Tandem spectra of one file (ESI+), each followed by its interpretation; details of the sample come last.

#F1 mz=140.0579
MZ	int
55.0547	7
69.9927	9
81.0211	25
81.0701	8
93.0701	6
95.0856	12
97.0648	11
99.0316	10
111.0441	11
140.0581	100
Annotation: Small ions: 111.0441 C6H7O2+. Eluted at 0.0 min.

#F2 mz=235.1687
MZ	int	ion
57.0704	18	C4H9+ loss of C11H14O2
81.0701	6	C6H9+ loss of C9H14O2
88.0216	4
95.0856	8	C7H11+ loss of C8H12O2
108.9019	4
173.1348	5
179.1069	27	C11H15O2+ loss of C4H8
207.8262	4
235.1694	100	precursor
Annotation: [M+H]+ of C15H22O2; a weak lead is 3,5-Ditert-butyl-4-hydroxybenzaldehyde, CC(C)(C)c1cc(C=O)cc(C(C)(C)C)c1O or something close to it. Confidence 0.55. Eluted at 0.1 min.
Possible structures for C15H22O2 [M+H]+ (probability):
3,5-Ditert-butyl-4-hydroxybenzaldehyde, CC(C)(C)c1cc(C=O)cc(C(C)(C)C)c1O 42%
3,5-Di-tert-butylsalicylaldehyde, CC(C)(C)c1cc(C=O)c(O)c(C(C)(C)C)c1 6%
other 52%

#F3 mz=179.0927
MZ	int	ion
55.0184	12	C3H3O+ loss of C5H8N4
95.0604	34	C5H7N2+ loss of C3H4N2O
95.0857	8
119.0495	16
133.1013	7
137.0822	100	C6H9N4+ loss of C2H2O
147.0441	34
151.0756	7
161.0603	12
179.0929	21	precursor
Annotation: C8H11N4O+; most likely C8H10N4O as [M+H]+. No structure assigned. This scan alone may not settle the call. Confidence 0.77. Eluted at 0.1 min.

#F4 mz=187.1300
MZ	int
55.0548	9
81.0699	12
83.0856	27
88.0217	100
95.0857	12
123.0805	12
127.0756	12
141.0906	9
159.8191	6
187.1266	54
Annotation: Small ions: 127.0756 C7H11O2+. Eluted at 0.1 min.

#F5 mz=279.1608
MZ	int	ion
57.0704	15	C4H9+
95.0857	8	C7H11+ loss of C9H12O4
107.0852	4	C8H11+ loss of C8H12O4
109.1016	5	C8H13+ loss of C8H10O4
121.1009	5	C9H13+ loss of C7H10O4
135.0804	4
135.1167	6	C10H15+ loss of C6H8O4
149.0235	100	C8H5O3+ loss of C8H18O
159.1172	4
259.7213	4
Annotation: C16H23O4+; most likely C16H22O4 as [M+H]+. No structure assigned. Likely class: Benzene and substituted derivatives. Confidence 0.95. Eluted at 0.1 min.
Possible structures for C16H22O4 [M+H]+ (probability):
Dibutyl phthalate, CCCCOC(=O)c1ccccc1C(=O)OCCCC 30%
Diisobutyl phthalate, CC(C)COC(=O)c1ccccc1C(=O)OCC(C)C 7%
MEHP, CCCCC(CC)COC(=O)c1ccccc1C(=O)O 5%
other 58%

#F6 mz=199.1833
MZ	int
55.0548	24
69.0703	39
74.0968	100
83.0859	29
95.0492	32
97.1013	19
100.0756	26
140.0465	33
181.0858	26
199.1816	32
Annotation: Unknown. Eluted at 0.2 min.

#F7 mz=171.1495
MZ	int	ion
55.0548	22	C4H7+ loss of C5H12N2O
69.0703	18	C5H9+ loss of C4H10N2O
72.0448	54	C3H6NO+ loss of C6H13N
83.0857	32	C6H11+ loss of C3H8N2O
89.0711	90	C3H9N2O+ loss of C6H10
97.1013	17	C7H13+ loss of C2H6N2O
107.0857	14	C8H11+ loss of CH8N2O
111.0442	9
139.0391	16
171.1495	100	precursor
Annotation: [M+H]+ of C9H18N2O; a weak lead is 3-Cyclohexyl-1,1-dimethylurea, CN(C)C(=O)NC1CCCCC1 or something close to it. Confidence 0.52. Eluted at 0.2 min.
Possible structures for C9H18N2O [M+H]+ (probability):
3-Cyclohexyl-1,1-dimethylurea, CN(C)C(=O)NC1CCCCC1 30%
other 70%

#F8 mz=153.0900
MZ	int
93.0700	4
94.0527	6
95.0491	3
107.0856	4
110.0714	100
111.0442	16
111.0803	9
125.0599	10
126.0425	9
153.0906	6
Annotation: C9H13O2+; most likely C9H12O2 as [M+H]+. No structure assigned. Eluted at 0.2 min.

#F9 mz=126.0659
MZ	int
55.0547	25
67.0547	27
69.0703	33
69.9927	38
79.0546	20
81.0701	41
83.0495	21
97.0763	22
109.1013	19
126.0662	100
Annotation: Ion formula C5H8N3O+; adduct and structure open. This scan alone may not settle the call. Eluted at 0.3 min.

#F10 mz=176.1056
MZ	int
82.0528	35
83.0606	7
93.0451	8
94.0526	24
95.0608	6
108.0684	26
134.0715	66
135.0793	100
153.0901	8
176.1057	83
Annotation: Small ions: 134.0715 C7H8N3+. Eluted at 0.3 min.

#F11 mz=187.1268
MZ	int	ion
69.0701	7	C5H9+ loss of C4H10N2S
81.0700	14	C6H9+ loss of C3H10N2S
83.0858	24	C6H11+ loss of C3H8N2S
88.0217	100	C3H6NS+ loss of C6H13N
95.0856	7	C7H11+ loss of C2H8N2S
109.0653	7
127.0389	8
151.0758	8
177.8771	7
187.1261	43	precursor
Annotation: [M+H]+ of C9H18N2S; best candidate, uncertain: 3-cyclohexyl-1,1-dimethylthiourea, CN(C)C(=S)NC1CCCCC1. Confidence 0.62. Eluted at 0.3 min.
Possible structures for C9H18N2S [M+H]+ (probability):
3-cyclohexyl-1,1-dimethylthiourea, CN(C)C(=S)NC1CCCCC1 62%
other 38%

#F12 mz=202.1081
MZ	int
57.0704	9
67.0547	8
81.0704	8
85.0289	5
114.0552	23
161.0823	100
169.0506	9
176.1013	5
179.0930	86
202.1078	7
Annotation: Ion formula C10H12N5+; adduct and structure open. Much of the strong signal is not assigned to this ion. Eluted at 0.3 min.

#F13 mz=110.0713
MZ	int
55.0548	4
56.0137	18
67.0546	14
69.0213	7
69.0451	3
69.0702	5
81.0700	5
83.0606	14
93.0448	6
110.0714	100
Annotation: C5H8N3+; most likely C5H7N3 as [M+H]+. No structure assigned. Eluted at 0.4 min.

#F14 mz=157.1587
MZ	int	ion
55.0548	82	C4H7+ loss of C6H14O
69.0703	98	C5H9+ loss of C5H12O
81.0701	27	C6H9+ loss of C4H12O
83.0493	22
83.0858	100	C6H11+ loss of C4H10O
93.0702	34
97.0649	57
97.1012	41	C7H13+ loss of C3H8O
111.0806	33
139.0756	24
Annotation: C10H21O+; most likely C10H20O as [M+H]+. No structure assigned. Confidence 1.00. Eluted at 0.4 min.

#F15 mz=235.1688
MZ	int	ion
57.0704	17	C4H9+ loss of C11H14O2
88.0216	4
93.0699	5	C7H9+ loss of C8H14O2
95.0858	5	C7H11+ loss of C8H12O2
109.1010	5	C8H13+ loss of C7H10O2
133.1019	3	C10H13+ loss of C5H10O2
151.1509	3
179.1070	19	C11H15O2+ loss of C4H8
223.7937	3
235.1693	100	precursor
Annotation: Likely 3,5-Ditert-butyl-4-hydroxybenzaldehyde, CC(C)(C)c1cc(C=O)cc(C(C)(C)C)c1O or a close isomer (C15H22O2, [M+H]+). Confidence 0.79. Eluted at 0.5 min.
Possible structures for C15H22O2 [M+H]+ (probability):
3,5-Ditert-butyl-4-hydroxybenzaldehyde, CC(C)(C)c1cc(C=O)cc(C(C)(C)C)c1O 49%
3,5-Di-tert-butylsalicylaldehyde, CC(C)(C)c1cc(C=O)c(O)c(C(C)(C)C)c1 9%
other 42%

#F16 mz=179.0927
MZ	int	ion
55.0183	4
95.0605	30	C5H7N2+ loss of C3H4N2O
95.0856	4
105.0699	5
119.0492	9
119.0859	4
137.0823	100	C6H9N4+ loss of C2H2O
147.0442	17
161.0826	5	C8H9N4+ loss of H2O
179.0928	22	precursor
Annotation: C8H11N4O+; most likely C8H10N4O as [M+H]+. No structure assigned. This scan alone may not settle the call. Confidence 0.85. Eluted at 0.5 min.

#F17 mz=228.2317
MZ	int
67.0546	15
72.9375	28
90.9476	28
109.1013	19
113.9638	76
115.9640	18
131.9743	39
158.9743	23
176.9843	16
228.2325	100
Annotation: Ion formula C14H30NO+; adduct and structure open. This scan alone may not settle the call. Much of the strong signal is not assigned to this ion. Eluted at 0.5 min.

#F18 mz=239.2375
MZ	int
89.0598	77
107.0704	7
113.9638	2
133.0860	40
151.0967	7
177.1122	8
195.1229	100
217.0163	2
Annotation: Ion formula C16H31O+; adduct and structure open. This scan alone may not settle the call. Much of the strong signal is not assigned to this ion. Eluted at 0.5 min.

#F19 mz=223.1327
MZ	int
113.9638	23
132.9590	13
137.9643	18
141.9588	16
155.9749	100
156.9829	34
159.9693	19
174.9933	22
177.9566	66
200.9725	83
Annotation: Likely inorganic or metal-containing ion. Confidence 0.80. Eluted at 0.5 min.

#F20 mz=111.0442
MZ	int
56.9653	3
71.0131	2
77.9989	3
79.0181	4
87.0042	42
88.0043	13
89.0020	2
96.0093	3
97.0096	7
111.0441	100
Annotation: Ion formula C6H7O2+; adduct and structure open. This scan alone may not settle the call. Eluted at 0.6 min.

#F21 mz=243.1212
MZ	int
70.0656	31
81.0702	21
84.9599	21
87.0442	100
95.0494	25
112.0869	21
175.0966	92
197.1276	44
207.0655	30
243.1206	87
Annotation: Small ions: 112.0869 C5H10N3+, 95.0494 C6H7O+, 87.0442 C4H7O2+, 81.0702 C6H9+, 70.0656 C4H8N+. Often a marker: 70.0656 (proline immonium); isomers are possible. Eluted at 0.6 min.

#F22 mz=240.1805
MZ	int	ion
89.0598	53	C4H9O2+ loss of C6H17NO3
107.0704	6	C4H11O3+ (*OCCOCCO)
133.0860	31
151.0965	5	C6H15O4+ (*OCCOCCOCCO)
177.1123	7	C8H17O4+ loss of C2H9NO
195.1228	100	C8H19O5+ loss of C2H7N
196.1262	2
Annotation: Likely 3,6,9,12-Tetraoxatetradecan-1-ol, CCOCCOCCOCCOCCO (C10H22O5, [M+NH4]+). Likely class: Organooxygen compounds. Confidence 0.73. Eluted at 0.6 min.
Possible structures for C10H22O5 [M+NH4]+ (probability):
3,6,9,12-Tetraoxatetradecan-1-ol, CCOCCOCCOCCOCCO 73%
other 27%

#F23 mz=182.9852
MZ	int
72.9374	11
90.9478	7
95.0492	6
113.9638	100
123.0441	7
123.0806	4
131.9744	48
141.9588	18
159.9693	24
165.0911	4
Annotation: Reads as iron adduct ion (FeC5H7N2O2+). Confidence 0.93. Eluted at 0.6 min.

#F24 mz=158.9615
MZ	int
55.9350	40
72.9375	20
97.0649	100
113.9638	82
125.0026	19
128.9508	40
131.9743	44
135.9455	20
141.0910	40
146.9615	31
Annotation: Likely inorganic or metal-containing ion. Confidence 0.80. Eluted at 0.6 min.

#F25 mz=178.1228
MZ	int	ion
58.0657	17	C3H8N+ loss of C8H8O
91.0543	10	C7H7+ loss of C4H9NO
97.0649	36	C6H9O+ loss of C5H7N
98.0682	4
119.0493	46	C8H7O+ loss of C3H9N
123.0804	3	C8H11O+ loss of C3H5N
131.9743	3
141.0911	24
142.0946	4
178.1228	100	precursor
Annotation: [M]+ of C11H16NO; best candidate, uncertain: trimethyl(phenacyl)azanium, C[N+](C)(C)CC(=O)c1ccccc1. Confidence 0.69. Eluted at 0.6 min.
Possible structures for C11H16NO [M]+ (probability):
trimethyl(phenacyl)azanium, C[N+](C)(C)CC(=O)c1ccccc1 69%
other 31%

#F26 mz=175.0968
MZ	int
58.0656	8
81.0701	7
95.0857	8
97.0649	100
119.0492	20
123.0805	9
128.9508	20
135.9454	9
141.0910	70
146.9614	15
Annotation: C8H15O4+; most likely C8H14O4 as [M+H]+. No structure assigned. Eluted at 0.6 min.

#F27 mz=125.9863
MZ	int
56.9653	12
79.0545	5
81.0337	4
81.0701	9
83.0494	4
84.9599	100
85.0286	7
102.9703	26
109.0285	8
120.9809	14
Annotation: Reads as calcium adduct ion (CaC3H4NO2+). Confidence 0.65. Eluted at 0.6 min.

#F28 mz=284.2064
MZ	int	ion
70.0655	5
89.0599	85	C4H9O2+ loss of C8H21NO4
107.0703	3
112.0868	3
133.0861	71	C6H13O3+ loss of C6H17NO3
151.0968	6	C6H15O4+ loss of C6H15NO2
177.1124	11
195.1225	7	C8H19O5+ loss of C4H11NO
239.1491	100	C10H23O6+ loss of C2H7N
240.1527	4
Annotation: [M+NH4]+ of C12H26O6; best candidate, uncertain: 3,6,9,12,15-Pentaoxaheptadecan-1-ol, CCOCCOCCOCCOCCOCCO. Likely class: Organooxygen compounds. Confidence 0.55. Eluted at 0.6 min.
Possible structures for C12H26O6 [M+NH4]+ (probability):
3,6,9,12,15-Pentaoxaheptadecan-1-ol, CCOCCOCCOCCOCCOCCO 55%
other 45%

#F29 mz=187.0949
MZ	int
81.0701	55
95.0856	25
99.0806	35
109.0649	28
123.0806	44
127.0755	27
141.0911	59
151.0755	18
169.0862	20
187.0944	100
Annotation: Small ions: 141.0911 C8H13O2+, 127.0755 C7H11O2+, 123.0806 C8H11O+, 109.0649 C7H9O+, 99.0806 C6H11O+, 95.0856 C7H11+, 81.0701 C6H9+. Eluted at 0.6 min.

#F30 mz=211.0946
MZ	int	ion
87.0442	11	C4H7O2+ loss of C5H9NaO2
89.0598	21	C4H9O2+ loss of C5H7NaO2
95.0492	9	C6H7O+ loss of C3H9NaO3
99.0441	18	C5H7O2+ loss of C4H9NaO2
109.0648	9	C7H9O+ loss of C2H7NaO3
133.1010	8
167.0705	28
187.0285	9
195.1232	11
211.0943	100	precursor
Annotation: Ion formula probably C9H16NaO4+. Confidence 0.56. Eluted at 0.6 min.

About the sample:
Source: Homo sapiens
Instrument: Q Exactive
Study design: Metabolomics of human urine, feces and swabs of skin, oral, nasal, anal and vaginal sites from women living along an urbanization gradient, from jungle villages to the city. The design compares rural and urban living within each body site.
Run details: clinical group: healthy; material: arm skin; method: C18 positive ESI, Q Exactive; extract: ethanol-water (9:1)
Project: Amerindians UrbanizationGradient
